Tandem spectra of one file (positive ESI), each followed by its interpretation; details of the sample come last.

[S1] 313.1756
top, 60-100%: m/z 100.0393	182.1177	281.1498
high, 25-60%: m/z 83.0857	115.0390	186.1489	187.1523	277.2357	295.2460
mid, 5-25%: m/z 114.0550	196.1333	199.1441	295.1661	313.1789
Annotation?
Ion formula probably C15H25N2O5+. Retention 292 s.
Annotated peaks: 313.1789: precursor; 295.1661: C15H23N2O4+ loss of H2O; 281.1498: C14H21N2O4+ loss of CH4O; 199.1441: C10H19N2O2+ loss of C5H6O3; 196.1333: C11H18NO2+ loss of C4H7NO3; 186.1489: C10H20NO2+ loss of C5H5NO3; 182.1177: C10H16NO2+ loss of C5H9NO3; 115.0390: C5H7O3+ loss of C10H18N2O2; 114.0550: C5H8NO2+ loss of C10H17NO3; 100.0393: C4H6NO2+; 83.0857: C6H11+

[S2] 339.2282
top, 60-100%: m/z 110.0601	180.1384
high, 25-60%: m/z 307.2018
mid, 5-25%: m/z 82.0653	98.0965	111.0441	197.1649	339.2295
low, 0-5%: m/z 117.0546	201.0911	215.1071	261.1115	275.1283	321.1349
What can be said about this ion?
Ion C18H31N2O4+, likely [M+H]+ of C18H30N2O4; structure open. Retention 312 s.
Annotated peaks: 339.2295: precursor; 307.2018: C17H27N2O3+ loss of CH4O; 197.1649: C11H21N2O+ loss of C7H10O3; 180.1384: C11H18NO+ loss of C7H13NO3; 111.0441: C6H7O2+; 110.0601: C6H8NO+; 98.0965: C6H12N+; 82.0653: C5H8N+

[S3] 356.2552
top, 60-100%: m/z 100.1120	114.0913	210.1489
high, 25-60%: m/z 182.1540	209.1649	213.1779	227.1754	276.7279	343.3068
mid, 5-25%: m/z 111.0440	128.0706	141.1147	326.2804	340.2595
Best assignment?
Small ions: 128.0706 C6H10NO2+, 114.0913 C6H12NO+, 111.0440 C6H7O2+, 100.1120 C6H14N+. Retention 309 s.

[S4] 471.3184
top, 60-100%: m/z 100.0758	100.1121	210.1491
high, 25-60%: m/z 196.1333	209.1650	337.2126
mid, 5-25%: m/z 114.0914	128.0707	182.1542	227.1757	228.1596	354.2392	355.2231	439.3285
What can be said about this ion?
Ion C23H43N4O6+, likely [M+H]+ of C23H42N4O6; structure open. Retention 250 s.
Annotated peaks: 355.2231: C18H31N2O5+ loss of C5H12N2O; 354.2392: C18H32N3O4+ loss of C5H11NO2; 337.2126: C18H29N2O4+ loss of C5H14N2O2; 228.1596: C12H22NO3+; 227.1757: C12H23N2O2+; 210.1491: C12H20NO2+; 209.1650: C12H21N2O+; 196.1333: C11H18NO2+; 182.1542: C11H20NO+; 128.0707: C6H10NO2+; 114.0914: C6H12NO+; 100.1121: C6H14N+; 100.0758: C5H10NO+

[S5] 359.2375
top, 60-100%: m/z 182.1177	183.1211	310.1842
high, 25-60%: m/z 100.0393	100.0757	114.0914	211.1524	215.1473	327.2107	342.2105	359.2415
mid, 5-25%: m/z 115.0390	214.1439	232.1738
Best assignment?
Neutral losses: NH3 to 342.2105, CH4O to 327.2107. Small ions: 115.0390 C5H7O3+, 114.0914 C6H12NO+, 100.0757 C5H10NO+, 100.0393 C4H6NO2+. Retention 244 s.

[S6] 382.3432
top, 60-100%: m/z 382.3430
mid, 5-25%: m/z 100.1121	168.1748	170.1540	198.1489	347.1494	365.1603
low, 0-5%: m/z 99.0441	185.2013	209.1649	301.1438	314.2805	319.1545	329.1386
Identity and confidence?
Ion formula probably C22H44N3O2+. A better scan would help confirm this. Retention 344 s.
Annotated peaks: 382.3430: precursor; 314.2805: C17H36N3O2+ loss of C5H8; 209.1649: C12H21N2O+ loss of C10H23NO; 198.1489: C11H20NO2+ loss of C11H24N2; 185.2013: C11H25N2+ loss of C11H19NO2; 170.1540: C10H20NO+; 168.1748: C11H22N+; 100.1121: C6H14N+; 99.0441: C5H7O2+

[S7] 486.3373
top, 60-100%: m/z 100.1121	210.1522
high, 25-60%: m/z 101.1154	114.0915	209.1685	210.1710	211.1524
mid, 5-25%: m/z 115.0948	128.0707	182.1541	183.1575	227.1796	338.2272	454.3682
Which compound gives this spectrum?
Composition C24H45N4O6+; not identified further. What was isolated is the M+1 isotope of that ion. Retention 267 s.

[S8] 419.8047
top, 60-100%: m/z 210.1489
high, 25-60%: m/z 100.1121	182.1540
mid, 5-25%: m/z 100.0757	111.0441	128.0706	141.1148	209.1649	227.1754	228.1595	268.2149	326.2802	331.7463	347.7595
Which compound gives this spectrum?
Small ions: 128.0706 C6H10NO2+, 111.0441 C6H7O2+, 100.1121 C6H14N+, 100.0757 C5H10NO+. Retention 356 s.

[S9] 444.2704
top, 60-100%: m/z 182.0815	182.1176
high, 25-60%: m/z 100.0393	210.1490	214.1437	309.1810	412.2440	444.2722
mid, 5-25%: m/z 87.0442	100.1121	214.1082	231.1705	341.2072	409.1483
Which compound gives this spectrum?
Ion formula probably C21H38N3O7+. Retention 294 s.
Annotated peaks: 444.2722: precursor; 412.2440: C20H34N3O6+ loss of CH4O; 341.2072: C17H29N2O5+ loss of C4H9NO2; 309.1810: C16H25N2O4+ loss of C5H13NO3; 231.1705: C11H23N2O3+; 214.1437: C11H20NO3+; 214.1082: C10H16NO4+; 210.1490: C12H20NO2+; 182.1176: C10H16NO2+; 182.0815: C9H12NO3+; 100.1121: C6H14N+; 100.0393: C4H6NO2+; 87.0442: C4H7O2+

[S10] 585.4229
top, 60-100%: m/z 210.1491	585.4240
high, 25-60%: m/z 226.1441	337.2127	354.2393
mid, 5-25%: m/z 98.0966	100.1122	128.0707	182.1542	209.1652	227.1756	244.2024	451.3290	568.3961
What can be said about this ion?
Ion C30H57N4O7+, likely [M+H]+ of C30H56N4O7; structure open. Retention 349 s.
Annotated peaks: 585.4240: precursor; 568.3961: C30H54N3O7+ loss of NH3; 451.3290: C24H43N4O4+ loss of C6H14O3; 354.2393: C18H32N3O4+; 337.2127: C18H29N2O4+; 244.2024: C12H26N3O2+; 227.1756: C12H23N2O2+; 226.1441: C12H20NO3+; 210.1491: C12H20NO2+; 209.1652: C12H21N2O+; 182.1542: C11H20NO+; 128.0707: C6H10NO2+; 100.1122: C6H14N+; 98.0966: C6H12N+

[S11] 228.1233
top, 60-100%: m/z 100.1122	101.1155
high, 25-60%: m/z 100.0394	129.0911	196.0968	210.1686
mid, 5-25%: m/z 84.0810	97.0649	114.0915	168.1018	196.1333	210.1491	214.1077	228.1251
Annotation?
Ion formula probably C11H18NO4+. Retention 316 s.
Annotated peaks: 228.1251: precursor; 214.1077: C10H16NO4+ loss of CH2; 196.0968: C10H14NO3+ loss of CH4O; 168.1018: C9H14NO2+ loss of C2H4O2; 129.0911: C7H13O2+ loss of C4H5NO2; 114.0915: C6H12NO+ loss of C5H6O3; 100.1122: C6H14N+ loss of C5H4O4; 100.0394: C4H6NO2+ loss of C7H12O2; 97.0649: C6H9O+ loss of C5H9NO3; 84.0810: C5H10N+ loss of C6H8O4

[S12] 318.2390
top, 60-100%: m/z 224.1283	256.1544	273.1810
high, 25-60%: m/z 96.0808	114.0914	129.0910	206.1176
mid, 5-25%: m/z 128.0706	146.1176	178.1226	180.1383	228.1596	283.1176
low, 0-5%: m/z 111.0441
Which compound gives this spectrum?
Formula candidates: C15H32N3O4+ 0.14. Neutral losses: C2H7N to 273.1810. Small ions: 146.1176 C7H16NO2+, 129.0910 C7H13O2+, 128.0706 C6H10NO2+, 114.0914 C6H12NO+, 96.0808 C6H10N+. Retention 255 s.

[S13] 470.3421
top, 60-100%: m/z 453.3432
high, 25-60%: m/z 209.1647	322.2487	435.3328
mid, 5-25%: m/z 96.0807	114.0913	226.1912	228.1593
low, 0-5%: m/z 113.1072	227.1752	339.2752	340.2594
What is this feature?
Composition C24H45N4O5+; not identified further. What was isolated is the M+1 isotope of that ion. Retention 261 s.

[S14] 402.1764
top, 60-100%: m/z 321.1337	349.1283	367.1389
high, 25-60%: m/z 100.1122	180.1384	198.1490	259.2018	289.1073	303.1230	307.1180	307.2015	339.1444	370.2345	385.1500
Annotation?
Reads as calcium adduct ion (CaC17H32NO7+). Retention 274 s.

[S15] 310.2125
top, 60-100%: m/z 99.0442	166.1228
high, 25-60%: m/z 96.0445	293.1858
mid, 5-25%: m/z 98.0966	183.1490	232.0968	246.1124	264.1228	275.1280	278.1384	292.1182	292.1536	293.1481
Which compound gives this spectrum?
Formula candidates: C16H28N3O3+ 0.94. If right, neutral C16H27N3O3, [M+H]+. Assuming C16H28N3O3+: fragment formulas: 293.1858 C16H25N2O3+, 183.1490 C10H19N2O+, 166.1228 C10H16NO+, 99.0442 C5H7O2+, 98.0966 C6H12N+, 96.0445 C5H6NO+. Neutral losses: NH3 to 293.1858. Retention 263 s.

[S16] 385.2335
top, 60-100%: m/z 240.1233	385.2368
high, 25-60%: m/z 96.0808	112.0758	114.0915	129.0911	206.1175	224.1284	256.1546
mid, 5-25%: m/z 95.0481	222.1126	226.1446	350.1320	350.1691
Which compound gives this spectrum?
Formula candidates: C19H33N2O6+ 0.43. Small ions: 129.0911 C7H13O2+, 114.0915 C6H12NO+, 112.0758 C6H10NO+, 96.0808 C6H10N+. Retention 311 s.

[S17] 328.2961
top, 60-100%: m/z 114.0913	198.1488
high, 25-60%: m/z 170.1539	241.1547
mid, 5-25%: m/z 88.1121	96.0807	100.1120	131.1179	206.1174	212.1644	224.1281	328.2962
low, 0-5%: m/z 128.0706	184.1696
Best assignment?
Formula candidates: C18H38N3O2+ 0.35. Small ions: 170.1539 C10H20NO+, 131.1179 C6H15N2O+, 114.0913 C6H12NO+, 100.1120 C6H14N+, 96.0807 C6H10N+, 88.1121 C5H14N+. Retention 322 s.

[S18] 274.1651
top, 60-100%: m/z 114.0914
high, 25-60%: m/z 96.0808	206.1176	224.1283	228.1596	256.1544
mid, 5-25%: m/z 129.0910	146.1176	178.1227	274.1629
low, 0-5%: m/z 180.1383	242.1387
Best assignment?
Tentatively 6-[(6-methoxy-6-oxohexyl)amino]-6-oxohexanoic acid, COC(=O)CCCCCNC(=O)CCCCC(=O)O (C13H23NO5, [M+H]+). Likely class: Fatty Acyls. Retention 299 s.
Annotated peaks: 274.1629: precursor; 256.1544: C13H22NO4+ loss of H2O; 228.1596: C12H22NO3+ loss of CH2O2; 224.1283: C12H18NO3+ loss of CH6O2; 206.1176: C12H16NO2+ loss of CH8O3; 180.1383: C11H18NO+ loss of C2H6O4; 178.1227: C11H16NO+ loss of C2H8O4; 146.1176: C7H16NO2+ loss of C6H8O3; 129.0910: C7H13O2+ loss of C6H11NO3; 114.0914: C6H12NO+ loss of C7H12O4; 96.0808: C6H10N+ loss of C7H14O5
Candidates for C13H23NO5 [M+H]+, with the chance of each: 6-[(6-methoxy-6-oxohexyl)amino]-6-oxohexanoic acid, COC(=O)CCCCCNC(=O)CCCCC(=O)O 67%; other 33%

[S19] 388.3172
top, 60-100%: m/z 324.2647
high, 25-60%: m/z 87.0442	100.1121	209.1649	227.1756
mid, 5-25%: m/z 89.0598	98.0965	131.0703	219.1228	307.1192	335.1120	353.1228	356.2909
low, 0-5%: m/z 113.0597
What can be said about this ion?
Ion C20H42N3O4+, likely [M+H]+ of C20H41N3O4; structure open. A better scan would help confirm this. Retention 257 s.
Annotated peaks: 356.2909: C19H38N3O3+ loss of CH4O; 324.2647: C18H34N3O2+ loss of C2H8O2; 227.1756: C12H23N2O2+ loss of C8H19NO2; 209.1649: C12H21N2O+ loss of C8H21NO3; 131.0703: C6H11O3+; 113.0597: C6H9O2+; 100.1121: C6H14N+; 98.0965: C6H12N+; 87.0442: C4H7O2+

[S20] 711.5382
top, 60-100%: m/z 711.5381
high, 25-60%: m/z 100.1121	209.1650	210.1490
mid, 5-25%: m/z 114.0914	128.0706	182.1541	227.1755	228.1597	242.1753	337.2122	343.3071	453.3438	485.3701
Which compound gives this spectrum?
Ion C37H71N6O7+, likely [M+H]+ of C37H70N6O7; structure open. Retention 310 s.
Annotated peaks: 711.5381: precursor; 485.3701: C25H49N4O5+; 453.3438: C24H45N4O4+; 343.3071: C18H39N4O2+; 337.2122: C18H29N2O4+; 242.1753: C13H24NO3+; 228.1597: C12H22NO3+; 227.1755: C12H23N2O2+; 210.1490: C12H20NO2+; 209.1650: C12H21N2O+; 182.1541: C11H20NO+; 128.0706: C6H10NO2+; 114.0914: C6H12NO+; 100.1121: C6H14N+

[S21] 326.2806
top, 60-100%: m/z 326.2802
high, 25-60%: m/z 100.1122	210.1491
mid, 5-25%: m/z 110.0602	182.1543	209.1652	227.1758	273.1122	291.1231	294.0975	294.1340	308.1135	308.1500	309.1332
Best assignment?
Formula candidates: C18H36N3O2+ 0.60. If right, neutral C18H35N3O2, [M+H]+. Assuming C18H36N3O2+: assigned ions: 227.1758 C12H23N2O2+, 210.1491 C12H20NO2+, 209.1652 C12H21N2O+, 182.1543 C11H20NO+, 110.0602 C6H8NO+, 100.1122 C6H14N+. Retention 271 s.

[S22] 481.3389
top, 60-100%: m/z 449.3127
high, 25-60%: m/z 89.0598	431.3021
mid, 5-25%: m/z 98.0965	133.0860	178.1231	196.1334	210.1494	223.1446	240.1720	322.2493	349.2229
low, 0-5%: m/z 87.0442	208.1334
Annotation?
Ion formula probably C25H45N4O5+. Retention 329 s.
Annotated peaks: 449.3127: C24H41N4O4+ loss of CH4O; 431.3021: C24H39N4O3+ loss of CH6O2; 349.2229: C18H29N4O3+ loss of C7H16O2; 322.2493: C18H32N3O2+ loss of C7H13NO3; 223.1446: C12H19N2O2+; 210.1494: C12H20NO2+; 208.1334: C12H18NO2+; 196.1334: C11H18NO2+; 178.1231: C11H16NO+; 98.0965: C6H12N+; 87.0442: C4H7O2+

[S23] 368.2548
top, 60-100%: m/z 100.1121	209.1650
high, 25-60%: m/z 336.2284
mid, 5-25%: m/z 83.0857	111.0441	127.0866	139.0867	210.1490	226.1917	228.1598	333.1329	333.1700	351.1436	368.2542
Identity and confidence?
Ion formula probably C19H34N3O4+. Retention 352 s.
Annotated peaks: 368.2542: precursor; 336.2284: C18H30N3O3+ loss of CH4O; 228.1598: C12H22NO3+ loss of C7H12N2O; 226.1917: C12H24N3O+ loss of C7H10O3; 210.1490: C12H20NO2+ loss of C7H14N2O2; 209.1650: C12H21N2O+ loss of C7H13NO3; 139.0867: C7H11N2O+; 127.0866: C6H11N2O+; 111.0441: C6H7O2+; 100.1121: C6H14N+; 83.0857: C6H11+

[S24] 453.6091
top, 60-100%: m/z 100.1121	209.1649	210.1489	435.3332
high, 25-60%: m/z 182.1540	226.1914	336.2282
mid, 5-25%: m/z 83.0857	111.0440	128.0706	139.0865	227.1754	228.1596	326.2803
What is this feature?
Small ions: 139.0865 C7H11N2O+, 128.0706 C6H10NO2+, 111.0440 C6H7O2+, 100.1121 C6H14N+, 83.0857 C6H11+. Retention 280 s.

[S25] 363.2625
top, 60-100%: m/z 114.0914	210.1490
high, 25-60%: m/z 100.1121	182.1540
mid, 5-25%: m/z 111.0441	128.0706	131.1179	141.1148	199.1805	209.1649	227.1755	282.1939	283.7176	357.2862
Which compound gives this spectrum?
Small ions: 131.1179 C6H15N2O+, 128.0706 C6H10NO2+, 114.0914 C6H12NO+, 111.0441 C6H7O2+, 100.1121 C6H14N+. Retention 343 s.

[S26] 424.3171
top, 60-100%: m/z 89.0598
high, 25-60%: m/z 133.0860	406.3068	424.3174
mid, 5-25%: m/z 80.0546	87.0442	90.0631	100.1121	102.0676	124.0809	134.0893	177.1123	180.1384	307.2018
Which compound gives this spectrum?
Neutral losses: H2O to 406.3068. Small ions: 133.0860 C6H13O3+, 100.1121 C6H14N+, 89.0598 C4H9O2+, 87.0442 C4H7O2+. Often a marker: 133.0860 (polyethylene glycol unit), 89.0598 (polyethylene glycol unit); isomers are possible. Retention 316 s.

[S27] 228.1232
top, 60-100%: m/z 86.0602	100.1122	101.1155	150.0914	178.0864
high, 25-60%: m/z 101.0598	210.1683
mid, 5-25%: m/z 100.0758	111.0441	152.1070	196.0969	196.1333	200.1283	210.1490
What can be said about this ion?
Ion C11H18NO4+, likely [M+H]+ of C11H17NO4; structure open. Retention 294 s.
Annotated peaks: 200.1283: C10H18NO3+ loss of CO; 196.0969: C10H14NO3+ loss of CH4O; 178.0864: C10H12NO2+ loss of CH6O2; 152.1070: C9H14NO+ loss of C2H4O3; 150.0914: C9H12NO+ loss of C2H6O3; 111.0441: C6H7O2+ loss of C5H11NO2; 101.0598: C5H9O2+ loss of C6H9NO2; 100.1122: C6H14N+ loss of C5H4O4; 100.0758: C5H10NO+ loss of C6H8O3; 86.0602: C4H8NO+ loss of C7H10O3

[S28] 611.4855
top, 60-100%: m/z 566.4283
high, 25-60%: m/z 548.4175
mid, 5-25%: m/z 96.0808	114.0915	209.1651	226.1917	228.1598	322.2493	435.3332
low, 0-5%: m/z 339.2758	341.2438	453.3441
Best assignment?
Neutral losses: C2H7N to 566.4283. Small ions: 114.0915 C6H12NO+, 96.0808 C6H10N+. Retention 292 s.

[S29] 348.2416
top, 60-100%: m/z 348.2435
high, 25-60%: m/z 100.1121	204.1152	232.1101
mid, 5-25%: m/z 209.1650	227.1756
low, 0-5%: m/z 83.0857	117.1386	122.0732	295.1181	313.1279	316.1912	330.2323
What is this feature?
Ion formula probably C17H35ClN3O2+. Retention 268 s.
Annotated peaks: 348.2435: precursor; 232.1101: C11H19ClNO2+ loss of C6H16N2; 227.1756: C12H23N2O2+ loss of C5H12ClN; 204.1152: C10H19ClNO+ loss of C7H16N2O; 122.0732: C5H13ClN+; 117.1386: C6H17N2+; 100.1121: C6H14N+; 83.0857: C6H11+
Candidates for C17H34ClN3O2 [M+H]+, with the chance of each: NCCCCCCNC(=O)CCCCC(=O)NCCCCCCl (in silico) 17%; other 83%

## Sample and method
Source given for the study: environmental samples
Acquired on: Q Exactive
Study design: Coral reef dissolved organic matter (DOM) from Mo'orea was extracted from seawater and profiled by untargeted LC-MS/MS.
Method: Q Exactive LC-MS/MS, PPL extract
Setting: coral reef, Mo'orea
Material: seawater DOM (PPL extract)
Dataset: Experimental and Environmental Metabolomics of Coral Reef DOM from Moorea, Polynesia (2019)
